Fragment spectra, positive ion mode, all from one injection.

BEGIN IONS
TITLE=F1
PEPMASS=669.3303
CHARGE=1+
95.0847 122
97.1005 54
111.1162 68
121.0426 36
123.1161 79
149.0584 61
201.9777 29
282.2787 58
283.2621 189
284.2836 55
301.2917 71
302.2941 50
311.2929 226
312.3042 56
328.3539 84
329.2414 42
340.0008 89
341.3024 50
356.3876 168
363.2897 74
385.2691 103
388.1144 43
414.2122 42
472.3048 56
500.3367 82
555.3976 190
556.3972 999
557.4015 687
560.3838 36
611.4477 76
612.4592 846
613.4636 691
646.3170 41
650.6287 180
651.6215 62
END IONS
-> By mass alone: 123.1161 C9H15+, 111.1162 C8H15+, 97.1005 C7H13+, 95.0847 C7H11+. No formula scored well. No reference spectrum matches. RT 63.8 min.

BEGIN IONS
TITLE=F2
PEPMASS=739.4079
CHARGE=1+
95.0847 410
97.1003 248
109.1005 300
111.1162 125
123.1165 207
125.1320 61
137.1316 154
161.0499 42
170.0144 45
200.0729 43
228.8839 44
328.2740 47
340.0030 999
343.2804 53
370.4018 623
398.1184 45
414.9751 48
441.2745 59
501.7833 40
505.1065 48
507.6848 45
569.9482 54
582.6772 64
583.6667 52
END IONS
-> By mass alone: 137.1316 C10H17+, 125.1320 C9H17+, 123.1165 C9H15+, 111.1162 C8H15+, 109.1005 C8H13+, 97.1003 C7H13+, 95.0847 C7H11+. No formula scored well. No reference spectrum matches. RT 64.1 min.

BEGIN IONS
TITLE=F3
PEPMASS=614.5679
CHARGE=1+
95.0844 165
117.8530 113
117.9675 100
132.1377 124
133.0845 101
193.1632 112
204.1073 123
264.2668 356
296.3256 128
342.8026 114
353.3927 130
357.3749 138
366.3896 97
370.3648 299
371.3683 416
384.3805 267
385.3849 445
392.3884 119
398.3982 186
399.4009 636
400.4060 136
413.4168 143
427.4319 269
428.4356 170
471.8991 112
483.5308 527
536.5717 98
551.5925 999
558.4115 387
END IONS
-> Composition C37H76NO5+; not identified further. A better scan would help confirm this. RT 64.2 min.

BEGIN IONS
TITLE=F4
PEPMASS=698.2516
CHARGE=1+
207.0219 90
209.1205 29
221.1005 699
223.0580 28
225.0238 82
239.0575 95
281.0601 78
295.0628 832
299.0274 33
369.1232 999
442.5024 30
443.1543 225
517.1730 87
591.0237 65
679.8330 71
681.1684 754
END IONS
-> Reads as siloxane background ion. A better scan would help confirm this. RT 64.6 min.

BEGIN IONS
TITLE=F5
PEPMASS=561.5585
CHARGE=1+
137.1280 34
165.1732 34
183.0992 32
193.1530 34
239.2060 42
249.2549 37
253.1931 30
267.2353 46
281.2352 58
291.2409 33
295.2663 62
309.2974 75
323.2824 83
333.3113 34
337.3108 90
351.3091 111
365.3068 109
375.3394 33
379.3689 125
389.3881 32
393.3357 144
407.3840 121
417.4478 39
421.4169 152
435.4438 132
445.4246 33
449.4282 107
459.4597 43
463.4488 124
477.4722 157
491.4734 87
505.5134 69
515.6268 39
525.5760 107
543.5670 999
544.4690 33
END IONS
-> Best ion formula, uncertain: C38H73O2+. A better scan would help confirm this. Much of the strong signal is not assigned to this ion. RT 64.4 min.

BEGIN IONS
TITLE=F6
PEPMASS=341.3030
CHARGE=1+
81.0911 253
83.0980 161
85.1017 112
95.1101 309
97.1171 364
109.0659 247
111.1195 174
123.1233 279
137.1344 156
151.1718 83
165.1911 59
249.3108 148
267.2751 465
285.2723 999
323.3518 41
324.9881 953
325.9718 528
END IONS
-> Composition C21H41O3+; not identified further. A better scan would help confirm this. RT 64.6 min.

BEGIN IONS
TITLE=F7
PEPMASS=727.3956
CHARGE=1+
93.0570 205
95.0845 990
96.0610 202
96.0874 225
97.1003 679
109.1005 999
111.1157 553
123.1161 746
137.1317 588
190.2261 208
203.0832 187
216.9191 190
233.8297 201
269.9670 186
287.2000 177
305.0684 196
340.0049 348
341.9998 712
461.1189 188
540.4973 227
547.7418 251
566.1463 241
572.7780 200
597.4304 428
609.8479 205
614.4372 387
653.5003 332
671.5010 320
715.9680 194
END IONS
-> By mass alone: 137.1317 C10H17+, 123.1161 C9H15+, 111.1157 C8H15+, 109.1005 C8H13+, 97.1003 C7H13+, 95.0845 C7H11+. No formula scored well. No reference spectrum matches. RT 64.2 min.

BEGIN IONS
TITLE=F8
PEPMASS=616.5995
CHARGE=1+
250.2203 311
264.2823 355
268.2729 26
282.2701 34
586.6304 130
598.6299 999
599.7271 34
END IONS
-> Composition C41H78NO2+; not identified further. A better scan would help confirm this. Much of the strong signal is not assigned to this ion. RT 63.9 min.

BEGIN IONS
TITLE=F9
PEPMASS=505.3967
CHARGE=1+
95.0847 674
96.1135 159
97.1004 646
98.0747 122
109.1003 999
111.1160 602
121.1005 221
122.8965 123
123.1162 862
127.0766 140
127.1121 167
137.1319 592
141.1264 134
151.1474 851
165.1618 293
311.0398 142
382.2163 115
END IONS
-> By mass alone: 151.1474 C11H19+, 141.1264 C9H17O+, 137.1319 C10H17+, 123.1162 C9H15+, 121.1005 C9H13+, 111.1160 C8H15+, 109.1003 C8H13+, 97.1004 C7H13+, 95.0847 C7H11+. No formula scored well. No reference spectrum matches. RT 63.9 min.

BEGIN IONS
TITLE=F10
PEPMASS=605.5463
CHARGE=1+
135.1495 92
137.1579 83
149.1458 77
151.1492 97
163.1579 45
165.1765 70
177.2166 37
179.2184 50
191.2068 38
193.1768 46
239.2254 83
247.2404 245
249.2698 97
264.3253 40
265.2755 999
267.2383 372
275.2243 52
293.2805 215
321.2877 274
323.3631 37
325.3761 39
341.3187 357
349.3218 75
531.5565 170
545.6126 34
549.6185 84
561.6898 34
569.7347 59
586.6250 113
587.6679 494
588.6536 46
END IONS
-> Best ion formula, uncertain: C39H73O4+. RT 64.5 min.

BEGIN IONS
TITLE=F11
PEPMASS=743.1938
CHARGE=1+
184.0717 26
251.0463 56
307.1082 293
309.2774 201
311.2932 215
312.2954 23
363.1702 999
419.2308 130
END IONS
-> Candidate ion formulas, none certain: C30H40NaO20+ (70% of fragment height); C34H40NaO15S+ (73% of fragment height). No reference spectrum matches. RT 64.6 min.

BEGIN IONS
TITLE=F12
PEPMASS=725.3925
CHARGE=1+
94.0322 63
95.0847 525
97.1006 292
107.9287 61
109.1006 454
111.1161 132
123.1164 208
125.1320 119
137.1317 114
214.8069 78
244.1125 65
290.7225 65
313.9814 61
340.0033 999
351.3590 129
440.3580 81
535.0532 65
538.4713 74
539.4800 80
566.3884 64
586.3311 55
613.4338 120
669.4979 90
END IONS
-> By mass alone: 137.1317 C10H17+, 125.1320 C9H17+, 123.1164 C9H15+, 111.1161 C8H15+, 109.1006 C8H13+, 97.1006 C7H13+, 95.0847 C7H11+. No formula scored well. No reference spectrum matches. RT 64.0 min.

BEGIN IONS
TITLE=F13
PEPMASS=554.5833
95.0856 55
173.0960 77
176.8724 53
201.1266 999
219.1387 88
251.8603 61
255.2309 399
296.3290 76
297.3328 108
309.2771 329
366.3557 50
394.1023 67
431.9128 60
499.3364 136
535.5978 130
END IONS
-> Best ion formula, uncertain: C36H76NO2+. A better scan would help confirm this. RT 63.8 min.

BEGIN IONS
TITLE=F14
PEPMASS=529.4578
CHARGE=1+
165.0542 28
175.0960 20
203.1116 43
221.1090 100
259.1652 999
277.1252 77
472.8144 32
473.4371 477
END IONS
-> Composition C35H61O3+; not identified further. A better scan would help confirm this. Much of the strong signal is not assigned to this ion. RT 64.1 min.

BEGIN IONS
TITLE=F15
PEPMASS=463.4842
95.0848 214 C7H11+
97.1004 200 C7H13+
99.0797 99 C6H11O+
109.1005 419 C8H13+
111.1162 227 C8H15+
113.0948 31 C7H13O+
121.1006 53 C9H13+
123.1162 377 C9H15+
125.1318 93 C9H17+
127.1114 46 C8H15O+
137.1318 224 C10H17+
139.1478 34 C10H19+
141.1266 61 C9H17O+
151.1474 367 C11H19+
165.1628 168 C12H21+
169.1582 67 C11H21O+
179.1786 57 C13H23+
183.1742 55 C12H23O+
193.1943 76 C14H25+
211.2045 63 C14H27O+
222.2206 160
223.2230 32
225.2202 51 C15H29O+
239.2364 28 C16H31O+
250.2516 45
253.2516 69 C17H33O+
267.2665 63 C18H35O+
281.2829 32 C19H37O+
295.2983 37 C20H39O+
309.3142 39 C21H41O+
337.3442 47 C23H45O+
351.3595 38 C24H47O+
379.3886 46
393.4062 31 C27H53O+ (C5H10 lost)
445.4779 67
463.4869 999 precursor
END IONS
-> Best ion formula, uncertain: C32H63O+. RT 63.8 min.
Candidates for C32H62O [M+H]+, with the chance of each: dotriacont-23-en-2-one, CCCCCCCCC=CCCCCCCCCCCCCCCCCCCCCC(C)=O: 11%; other: 89%

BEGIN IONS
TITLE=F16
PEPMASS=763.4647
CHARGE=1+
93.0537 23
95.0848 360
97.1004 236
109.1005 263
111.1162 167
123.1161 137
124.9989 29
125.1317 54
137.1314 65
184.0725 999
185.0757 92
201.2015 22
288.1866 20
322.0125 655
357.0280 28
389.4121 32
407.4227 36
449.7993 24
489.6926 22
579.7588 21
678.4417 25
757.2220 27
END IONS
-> By mass alone: 137.1314 C10H17+, 125.1317 C9H17+, 123.1161 C9H15+, 111.1162 C8H15+, 109.1005 C8H13+, 97.1004 C7H13+, 95.0848 C7H11+. No formula scored well. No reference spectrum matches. RT 64.2 min.

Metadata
Source: Homo sapiens
Acquired on: LTQ Orbitrap Velos
Treatment: icMERS-CoV infection
Time: 48 h
Material: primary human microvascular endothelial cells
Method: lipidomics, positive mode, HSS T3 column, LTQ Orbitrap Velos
Extract: MPLEx chloroform phase (lipids)
Dataset: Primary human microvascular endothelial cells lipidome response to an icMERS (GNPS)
